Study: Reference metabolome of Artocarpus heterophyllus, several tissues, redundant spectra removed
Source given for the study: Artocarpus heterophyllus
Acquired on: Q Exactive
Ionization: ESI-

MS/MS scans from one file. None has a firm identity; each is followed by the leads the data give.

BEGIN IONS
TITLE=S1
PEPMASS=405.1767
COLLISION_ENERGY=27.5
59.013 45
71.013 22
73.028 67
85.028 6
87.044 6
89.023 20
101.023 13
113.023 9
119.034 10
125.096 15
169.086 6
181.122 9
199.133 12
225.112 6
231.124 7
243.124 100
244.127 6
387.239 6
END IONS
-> C18H29O10-; most likely C18H30O10 as [M-H]-. No structure assigned.

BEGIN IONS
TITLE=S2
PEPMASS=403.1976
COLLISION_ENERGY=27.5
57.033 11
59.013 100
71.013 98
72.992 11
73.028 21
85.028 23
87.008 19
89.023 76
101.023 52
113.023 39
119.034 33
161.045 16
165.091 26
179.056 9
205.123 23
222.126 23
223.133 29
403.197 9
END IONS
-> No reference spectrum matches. Ranked ion formulas (unconfirmed): C20H27N4O5-, score 0.34.

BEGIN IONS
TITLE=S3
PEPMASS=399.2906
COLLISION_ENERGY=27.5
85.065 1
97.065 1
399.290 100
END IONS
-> Best ion formula, uncertain: C26H39O3-.

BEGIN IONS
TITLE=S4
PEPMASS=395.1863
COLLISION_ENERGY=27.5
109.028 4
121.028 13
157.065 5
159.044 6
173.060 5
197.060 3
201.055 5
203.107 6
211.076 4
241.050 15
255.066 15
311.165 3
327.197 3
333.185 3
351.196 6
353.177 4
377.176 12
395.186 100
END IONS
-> C24H27O5-; most likely C24H28O5 as [M-H]-. No structure assigned.

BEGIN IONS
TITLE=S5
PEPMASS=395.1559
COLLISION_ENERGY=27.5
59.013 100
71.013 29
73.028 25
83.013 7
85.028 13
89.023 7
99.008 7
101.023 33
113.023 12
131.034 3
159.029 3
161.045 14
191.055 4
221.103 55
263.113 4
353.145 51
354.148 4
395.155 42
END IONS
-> C16H27O11-; most likely C16H28O11 as [M-H]-. No structure assigned.

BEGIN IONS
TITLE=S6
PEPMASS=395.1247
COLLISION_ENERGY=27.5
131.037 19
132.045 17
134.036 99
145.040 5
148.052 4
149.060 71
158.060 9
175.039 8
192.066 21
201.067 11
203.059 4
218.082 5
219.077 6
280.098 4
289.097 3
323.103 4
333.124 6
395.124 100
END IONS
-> Composition C21H19N2O6-; not identified further.

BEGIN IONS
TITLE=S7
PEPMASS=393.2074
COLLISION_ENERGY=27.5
68.997 3
69.886 3
99.008 9
121.028 4
157.065 4
181.065 6
183.045 10 C12H7O2-
195.081 4
201.055 4
237.056 4 C15H9O3- (C10H20O lost)
254.058 4 C15H10O4-•
255.066 7 C15H11O4- (C10H18 lost)
267.067 4 C16H11O4- (C9H18 lost)
269.082 12 C16H13O4- (C9H16 lost)
309.114 20 C19H17O4- (C6H12 lost)
317.191 19 C23H25O- (C2H4O3 lost)
377.176 4 C24H25O4- (CH4 lost)
393.207 100 C25H29O4- precursor
END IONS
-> C25H29O4-; most likely C25H30O4 as [M-H]-. No structure assigned.

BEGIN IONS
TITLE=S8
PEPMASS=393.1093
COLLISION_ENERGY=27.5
59.013 6
161.047 3
207.069 4
211.051 4 C12H7N2O2- (C9H10O4 lost)
223.064 4
234.056 7 C15H8NO2- (C6H9NO4 lost)
235.063 15
250.051 7 C15H8NO3- (C6H9NO3 lost)
251.059 30 C15H9NO3-•
262.051 4
263.059 6
266.082 12 C16H12NO3- (C5H5NO3 lost)
278.082 23 C17H12NO3- (C4H5NO3 lost)
279.053 8
294.077 10 C17H12NO4- (C4H5NO2 lost)
321.088 100 C18H13N2O4- (C3H4O2 lost)
322.091 9
393.109 51 C21H17N2O6- precursor
END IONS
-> C21H17N2O6-; most likely C21H18N2O6 as [M-H]-. No structure assigned.
Ranked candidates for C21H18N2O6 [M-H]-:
- Cc1ccccc1N1C(=O)NC(=O)C(=Cc2ccc(OC(C)C(=O)O)cc2)C1=O 0.14
- Cc1cccc(N2C(=O)NC(=O)C(=Cc3ccc(OC(C)C(=O)O)cc3)C2=O)c1 0.09
- Cc1ccccc1N1C(=O)NC(=O)C(=Cc2ccccc2OC(C)C(=O)O)C1=O 0.05
- Cc1ccc(N2C(=O)NC(=O)C(=Cc3ccc(OC(C)C(=O)O)cc3)C2=O)cc1 0.04
- not listed 0.68

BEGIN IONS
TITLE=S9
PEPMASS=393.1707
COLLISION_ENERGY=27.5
59.012 3
109.028 2
121.028 5
123.081 2
159.044 2
225.055 4
240.042 3
241.051 4 C14H9O4- (C10H16O lost)
253.050 18 C15H9O4- (C9H16O lost)
254.058 8 C15H10O4-•
255.067 2 C15H11O4- (C9H14O lost)
265.050 2
267.068 2 C16H11O4- (C8H14O lost)
286.049 3
323.128 6
331.210 2
335.128 2
393.171 100 C24H25O5- precursor
END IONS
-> C24H25O5-; most likely C24H26O5 as [M-H]-. No structure assigned.

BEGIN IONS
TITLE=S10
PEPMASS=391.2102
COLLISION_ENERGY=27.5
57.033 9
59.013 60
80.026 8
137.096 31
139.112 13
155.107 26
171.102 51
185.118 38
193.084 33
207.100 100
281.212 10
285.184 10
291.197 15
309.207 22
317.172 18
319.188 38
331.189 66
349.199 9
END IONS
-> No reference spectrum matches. No confident formula. Neutral losses: C2H4O2 to 331.189. By mass alone: 80.026 C3H2N3-.

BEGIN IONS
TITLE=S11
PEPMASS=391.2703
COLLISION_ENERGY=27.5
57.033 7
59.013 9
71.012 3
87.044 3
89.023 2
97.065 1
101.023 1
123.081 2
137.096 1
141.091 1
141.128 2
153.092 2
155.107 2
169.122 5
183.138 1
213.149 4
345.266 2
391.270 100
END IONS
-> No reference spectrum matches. Ranked ion formulas (unconfirmed): C21H35N4O3-, score 0.09. Neutral losses: CH2O2 to 345.266.

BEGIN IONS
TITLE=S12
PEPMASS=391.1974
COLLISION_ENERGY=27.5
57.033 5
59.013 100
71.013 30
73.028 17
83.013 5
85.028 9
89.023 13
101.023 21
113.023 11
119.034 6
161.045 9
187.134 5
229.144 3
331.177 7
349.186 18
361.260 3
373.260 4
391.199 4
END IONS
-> Best ion formula, uncertain: C18H31O9-. The call may need more than this one scan.

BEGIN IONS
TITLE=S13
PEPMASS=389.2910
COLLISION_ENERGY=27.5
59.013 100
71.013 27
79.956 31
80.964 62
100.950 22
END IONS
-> Best ion formula, uncertain: C21H41O6-.

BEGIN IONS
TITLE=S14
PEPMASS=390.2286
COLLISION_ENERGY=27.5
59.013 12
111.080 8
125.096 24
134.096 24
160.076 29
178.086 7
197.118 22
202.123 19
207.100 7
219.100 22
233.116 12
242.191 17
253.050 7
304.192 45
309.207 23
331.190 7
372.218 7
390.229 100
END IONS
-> Best ion formula, uncertain: C22H32NO5-.

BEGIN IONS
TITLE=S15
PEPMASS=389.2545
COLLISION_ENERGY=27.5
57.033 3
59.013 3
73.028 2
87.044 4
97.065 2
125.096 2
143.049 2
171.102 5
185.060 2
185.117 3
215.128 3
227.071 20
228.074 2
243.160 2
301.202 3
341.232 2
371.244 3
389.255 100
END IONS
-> Best ion formula, uncertain: C20H37O7-.
